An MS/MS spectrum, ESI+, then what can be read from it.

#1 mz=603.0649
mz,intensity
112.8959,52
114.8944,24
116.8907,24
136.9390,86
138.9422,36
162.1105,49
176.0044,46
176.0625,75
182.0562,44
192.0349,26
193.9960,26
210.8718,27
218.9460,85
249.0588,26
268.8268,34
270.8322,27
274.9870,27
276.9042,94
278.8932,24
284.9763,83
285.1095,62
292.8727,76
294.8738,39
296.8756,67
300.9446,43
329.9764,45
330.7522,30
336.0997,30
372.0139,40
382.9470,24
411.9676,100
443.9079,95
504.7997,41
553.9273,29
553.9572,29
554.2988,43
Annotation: Reads as inorganic or metal-containing ion. Estimated probability 0.65. RT = 0.4 min

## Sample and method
Source: Homo sapiens
Material: plasma
Study: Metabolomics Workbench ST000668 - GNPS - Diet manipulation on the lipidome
